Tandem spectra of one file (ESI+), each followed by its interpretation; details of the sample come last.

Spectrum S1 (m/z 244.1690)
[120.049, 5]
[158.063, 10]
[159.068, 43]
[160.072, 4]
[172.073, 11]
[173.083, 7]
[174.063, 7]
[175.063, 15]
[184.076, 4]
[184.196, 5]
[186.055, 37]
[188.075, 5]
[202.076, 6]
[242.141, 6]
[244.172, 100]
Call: [M+H]+ of C16H21NO; best candidate, uncertain: HHQ, CCCCCCCc1cc(=O)c2ccccc2[nH]1. It comes off at 235 s.

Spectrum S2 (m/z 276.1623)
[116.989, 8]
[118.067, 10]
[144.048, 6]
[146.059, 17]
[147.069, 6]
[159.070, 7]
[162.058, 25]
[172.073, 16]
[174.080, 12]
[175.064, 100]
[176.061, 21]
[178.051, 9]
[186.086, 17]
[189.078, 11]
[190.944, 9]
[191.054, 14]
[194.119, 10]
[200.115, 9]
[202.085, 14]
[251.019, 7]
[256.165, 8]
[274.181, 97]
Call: Tentative composition C16H22NO3+. This scan alone may not settle the call. It comes off at 235 s.

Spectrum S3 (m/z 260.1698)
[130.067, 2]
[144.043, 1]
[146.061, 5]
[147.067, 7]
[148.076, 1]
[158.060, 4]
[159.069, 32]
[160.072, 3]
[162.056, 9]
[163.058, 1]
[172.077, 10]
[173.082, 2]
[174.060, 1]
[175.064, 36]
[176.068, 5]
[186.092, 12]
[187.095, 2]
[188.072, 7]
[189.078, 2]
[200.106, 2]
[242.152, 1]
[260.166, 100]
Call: Reads as calcium adduct ion (CaC15H26N+). It comes off at 237 s.

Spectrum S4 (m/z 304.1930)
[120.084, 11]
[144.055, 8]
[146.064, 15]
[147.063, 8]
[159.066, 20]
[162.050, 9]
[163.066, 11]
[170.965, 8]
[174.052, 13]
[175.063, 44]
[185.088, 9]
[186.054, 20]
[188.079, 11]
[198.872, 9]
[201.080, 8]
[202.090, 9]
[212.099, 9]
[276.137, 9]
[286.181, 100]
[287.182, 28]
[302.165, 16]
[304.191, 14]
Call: Tentative composition C18H26NO3+. It comes off at 237 s.
Peaks:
286.181 C18H24NO2+ (H2O lost)
304.191 C18H26NO3+ precursor

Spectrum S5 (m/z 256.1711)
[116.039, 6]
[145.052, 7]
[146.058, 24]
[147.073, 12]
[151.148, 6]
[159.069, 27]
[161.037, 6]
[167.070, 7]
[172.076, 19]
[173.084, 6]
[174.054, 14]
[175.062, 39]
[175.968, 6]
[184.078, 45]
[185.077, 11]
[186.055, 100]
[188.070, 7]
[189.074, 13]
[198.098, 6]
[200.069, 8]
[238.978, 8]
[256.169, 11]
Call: Tentative composition C17H22NO+. Possibly formed in the source. Some main peaks are unassigned, so the spectrum may be mixed. It comes off at 237 s.

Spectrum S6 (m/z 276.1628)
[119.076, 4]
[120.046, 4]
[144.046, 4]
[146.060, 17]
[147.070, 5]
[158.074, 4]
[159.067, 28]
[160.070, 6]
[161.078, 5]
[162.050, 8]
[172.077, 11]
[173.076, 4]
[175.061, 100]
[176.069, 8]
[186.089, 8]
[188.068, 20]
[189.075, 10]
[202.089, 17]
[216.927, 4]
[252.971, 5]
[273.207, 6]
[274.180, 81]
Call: Ion C16H22NO3+, likely [M+H]+ of C16H21NO3; structure open. Likely class: Quinolines and derivatives. It comes off at 239 s.
Chance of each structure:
2-heptyl-1,3-dihydroxyquinolin-4-one, CCCCCCCc1c(O)c(=O)c2ccccc2n1O as [M+H]+: 14%
1-hydroxy-2-(7-hydroxyheptyl)quinolin-1-ium-4-ol, OCCCCCCCc1cc(O)c2ccccc2[n+]1O as [M+H]+: 11%
3-hydroxy-2-(7-hydroxyheptyl)-1H-quinolin-4-one, OCCCCCCCc1nc2ccccc2c(O)c1O as [M+H]+ (in silico): 11%
none of these: 64%
Peaks:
120.046 C7H6NO+
144.046 C9H6NO+
146.060 C9H8NO+
172.077 C11H10NO+
176.069 C10H10NO2+
188.068 C11H10NO2+ (C5H12O lost)
202.089 C12H12NO2+ (C4H10O lost)

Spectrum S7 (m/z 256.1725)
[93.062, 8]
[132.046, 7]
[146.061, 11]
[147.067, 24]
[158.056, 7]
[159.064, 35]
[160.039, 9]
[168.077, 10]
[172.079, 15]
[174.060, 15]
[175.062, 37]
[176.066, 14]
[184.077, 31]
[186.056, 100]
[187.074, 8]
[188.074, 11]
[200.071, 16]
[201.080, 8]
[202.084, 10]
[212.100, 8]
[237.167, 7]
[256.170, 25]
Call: Reads as calcium adduct ion (CaC13H28O2+). Possibly formed in the source. It comes off at 239 s.

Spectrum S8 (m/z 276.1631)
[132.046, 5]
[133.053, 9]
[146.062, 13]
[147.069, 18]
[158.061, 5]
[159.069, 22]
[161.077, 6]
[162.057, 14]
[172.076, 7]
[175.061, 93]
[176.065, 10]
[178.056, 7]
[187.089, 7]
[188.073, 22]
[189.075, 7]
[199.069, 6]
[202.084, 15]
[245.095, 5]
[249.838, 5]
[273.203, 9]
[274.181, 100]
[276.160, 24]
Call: Ion C16H22NO3+, likely [M+H]+ of C16H21NO3; structure open. Likely class: Quinolines and derivatives. This scan alone may not settle the call. It comes off at 241 s.
Chance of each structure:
2-heptyl-1,3-dihydroxyquinolin-4-one, CCCCCCCc1c(O)c(=O)c2ccccc2n1O as [M+H]+: 13%
1-hydroxy-2-(7-hydroxyheptyl)quinolin-1-ium-4-ol, OCCCCCCCc1cc(O)c2ccccc2[n+]1O as [M+H]+: 10%
3-hydroxy-2-(7-hydroxyheptyl)-1H-quinolin-4-one, OCCCCCCCc1nc2ccccc2c(O)c1O as [M+H]+ (in silico): 9%
none of these: 68%
Peaks:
132.046 C8H6NO+
158.061 C10H8NO+
172.076 C11H10NO+
188.073 C11H10NO2+ (C5H12O lost)
202.084 C12H12NO2+ (C4H10O lost)
276.160 C16H22NO3+ precursor

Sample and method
Species: Pseudomonas aeruginosa
Acquired on: microTOF LC
Study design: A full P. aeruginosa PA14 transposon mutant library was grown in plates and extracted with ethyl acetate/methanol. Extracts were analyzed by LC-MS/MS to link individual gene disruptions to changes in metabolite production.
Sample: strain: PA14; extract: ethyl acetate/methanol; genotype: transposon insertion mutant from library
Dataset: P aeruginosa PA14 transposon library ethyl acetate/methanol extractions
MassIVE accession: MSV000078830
